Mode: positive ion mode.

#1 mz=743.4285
147.076(0.10) [C5H11N2O3+];
169.097(0.19) [C8H13N2O2+];
197.127(0.09) [C10H17N2O2+];
230.113(0.11);
248.123(0.38);
252.132(0.12);
270.144(0.30);
310.211(0.11) [C16H28N3O3+];
319.160(0.08);
398.203(0.25);
416.214(1.00);
417.216(0.22);
529.294(0.13);
743.431(0.17) [precursor]
-> Ion C33H59N8O11+, likely [M+H]+ of C33H58N8O11; structure open. Class: Polypeptides. RT 218 s.

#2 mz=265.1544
103.055(0.33) [C8H7+];
110.072(0.27);
120.081(1.00) [C8H10N+];
121.082(0.17);
121.101(0.15) [C9H13+];
132.083(0.15);
139.036(0.13);
149.058(0.19) [C9H9O2+];
166.086(0.31) [C9H12NO2+];
172.080(0.16);
176.075(0.14);
204.017(0.14);
215.136(0.14);
219.142(0.21)
-> Ion formula probably C14H21N2O3+. May be an in-source fragment. RT 218 s.

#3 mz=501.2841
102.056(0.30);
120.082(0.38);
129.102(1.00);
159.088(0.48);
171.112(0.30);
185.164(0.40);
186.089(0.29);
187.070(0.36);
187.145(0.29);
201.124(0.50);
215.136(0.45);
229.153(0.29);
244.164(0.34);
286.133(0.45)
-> By mass alone: 120.082 C8H10N+, 102.056 C4H8NO2+. Possible markers: 120.082 (phenylalanine immonium). RT 219 s.

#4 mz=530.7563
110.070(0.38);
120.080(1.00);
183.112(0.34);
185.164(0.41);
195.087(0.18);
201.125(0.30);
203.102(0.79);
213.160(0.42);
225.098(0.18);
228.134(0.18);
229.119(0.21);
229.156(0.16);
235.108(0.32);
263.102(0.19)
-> By mass alone: 120.080 C8H10N+. Possible markers: 120.080 (phenylalanine immonium). RT 222 s.

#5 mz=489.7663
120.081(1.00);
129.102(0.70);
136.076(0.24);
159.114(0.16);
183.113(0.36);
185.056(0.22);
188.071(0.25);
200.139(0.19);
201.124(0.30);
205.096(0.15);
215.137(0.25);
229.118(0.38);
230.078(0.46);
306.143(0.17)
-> By mass alone: 120.081 C8H10N+. Possible markers: 120.081 (phenylalanine immonium). RT 223 s.

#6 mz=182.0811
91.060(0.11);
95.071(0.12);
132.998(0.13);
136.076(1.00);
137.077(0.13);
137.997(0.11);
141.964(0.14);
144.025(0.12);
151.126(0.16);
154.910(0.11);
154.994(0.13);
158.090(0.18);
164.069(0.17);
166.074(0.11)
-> Ion C9H12NO3+, likely [M+H]+ of C9H11NO3; structure open. Much of the strong signal is not assigned to this ion. RT 224 s.

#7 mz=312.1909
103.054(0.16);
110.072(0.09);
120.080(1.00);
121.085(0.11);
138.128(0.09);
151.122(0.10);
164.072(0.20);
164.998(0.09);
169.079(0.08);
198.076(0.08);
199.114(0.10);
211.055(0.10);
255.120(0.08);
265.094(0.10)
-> By mass alone: 138.128 C9H16N+, 120.080 C8H10N+, 103.054 C8H7+. Possible markers: 120.080 (phenylalanine immonium). Ranked ion formulas (unconfirmed): C15H26N3O4+, score 0.12. RT 229 s.

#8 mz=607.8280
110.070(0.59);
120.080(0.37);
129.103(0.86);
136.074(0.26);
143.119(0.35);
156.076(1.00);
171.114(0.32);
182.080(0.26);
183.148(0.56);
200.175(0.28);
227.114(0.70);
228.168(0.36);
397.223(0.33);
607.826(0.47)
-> By mass alone: 143.119 C7H15N2O+, 129.103 C6H13N2O+, 120.080 C8H10N+. Possible markers: 120.080 (phenylalanine immonium). RT 229 s.

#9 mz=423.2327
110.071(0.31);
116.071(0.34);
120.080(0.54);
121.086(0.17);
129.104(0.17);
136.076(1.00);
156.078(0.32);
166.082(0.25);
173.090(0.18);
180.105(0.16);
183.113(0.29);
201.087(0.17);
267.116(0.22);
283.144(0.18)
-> By mass alone: 116.071 C5H10NO2+. RT 231 s.

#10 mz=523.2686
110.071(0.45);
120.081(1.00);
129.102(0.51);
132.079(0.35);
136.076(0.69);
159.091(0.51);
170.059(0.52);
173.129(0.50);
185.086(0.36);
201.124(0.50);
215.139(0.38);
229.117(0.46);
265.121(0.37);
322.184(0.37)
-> By mass alone: 159.091 C10H11N2+, 136.076 C8H10NO+, 120.081 C8H10N+. Possible markers: 159.091 (tryptophan immonium), 136.076 (tyrosine immonium), 120.081 (phenylalanine immonium). RT 233 s.

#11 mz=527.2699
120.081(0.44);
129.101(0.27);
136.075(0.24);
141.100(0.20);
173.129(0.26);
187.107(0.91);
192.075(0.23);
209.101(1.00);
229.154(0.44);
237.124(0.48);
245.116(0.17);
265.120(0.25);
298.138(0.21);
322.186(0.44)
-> By mass alone: 120.081 C8H10N+. Possible markers: 120.081 (phenylalanine immonium). RT 236 s.

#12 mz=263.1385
96.081(0.08) [C6H10N+];
122.059(0.07) [C7H8NO+];
134.044(0.06);
147.057(0.07);
148.063(0.25) [C8H8N2O+•];
149.070(0.74) [C8H9N2O+];
150.074(0.09);
159.064(0.09);
161.070(0.30) [C9H9N2O+];
162.077(0.10);
175.086(0.18) [C10H11N2O+];
206.071(0.08);
217.135(0.09);
263.138(1.00) [precursor]
-> Ion C14H19N2O3+, likely [M+H]+ of C14H18N2O3; structure open. RT 238 s.

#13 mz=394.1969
120.081(1.00) [C8H10N+];
121.084(0.09);
129.102(0.21) [C6H13N2O+];
132.101(0.08) [C6H14NO2+];
141.102(0.06) [C7H13N2O+];
173.128(0.28) [C8H17N2O2+];
201.122(0.11) [C9H17N2O3+];
209.092(0.07) [C10H13N2O3+];
212.091(0.08) [C10H14NO4+];
217.096(0.13) [C12H13N2O2+];
226.119(0.08);
235.108(0.11) [C12H15N2O3+];
244.128(0.08) [C10H18N3O4+];
247.128(0.08) [C10H19N2O5+]
-> Tentatively Phe-Asp-Ile, CCC(C)C(NC(=O)C(CC(=O)O)NC(=O)C(N)Cc1ccccc1)C(=O)O or a related isomer (C19H27N3O6, [M+H]+). RT 244 s.
Possible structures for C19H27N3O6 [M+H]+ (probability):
  Phe-Asp-Ile, CCC(C)C(NC(=O)C(CC(=O)O)NC(=O)C(N)Cc1ccccc1)C(=O)O: 0.23
  Asp-Phe-Leu, CC(C)CC(NC(=O)C(Cc1ccccc1)NC(=O)C(N)CC(=O)O)C(=O)O: 0.07
  Phe-Asp-Leu, CC(C)CC(NC(=O)C(CC(=O)O)NC(=O)C(N)Cc1ccccc1)C(=O)O: 0.07
  Asp-Leu-Phe, CC(C)CC(NC(=O)C(N)CC(=O)O)C(=O)NC(Cc1ccccc1)C(=O)O: 0.07
  something else: 0.56

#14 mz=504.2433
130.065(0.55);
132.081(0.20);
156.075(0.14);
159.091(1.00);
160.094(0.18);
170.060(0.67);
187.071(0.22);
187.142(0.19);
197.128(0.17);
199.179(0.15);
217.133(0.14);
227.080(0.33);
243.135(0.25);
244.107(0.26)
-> By mass alone: 132.081 C9H10N+, 130.065 C9H8N+. Possible markers: 130.065 (indole methylene). RT 246 s.

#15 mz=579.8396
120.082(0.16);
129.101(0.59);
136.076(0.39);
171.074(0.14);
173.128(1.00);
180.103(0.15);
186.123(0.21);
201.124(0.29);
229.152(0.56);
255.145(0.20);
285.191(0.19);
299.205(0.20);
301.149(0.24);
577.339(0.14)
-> By mass alone: 136.076 C8H10NO+, 120.082 C8H10N+. Possible markers: 136.076 (tyrosine immonium), 120.082 (phenylalanine immonium). RT 247 s.

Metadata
The study covers: Homo sapiens, Rattus norvegicus
Instrument: maXis
Preparation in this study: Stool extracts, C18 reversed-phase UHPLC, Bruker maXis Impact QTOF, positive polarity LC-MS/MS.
Material: stool
Method: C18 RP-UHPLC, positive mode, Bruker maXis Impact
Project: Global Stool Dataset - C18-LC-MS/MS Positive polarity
Keywords: Stool
MassIVE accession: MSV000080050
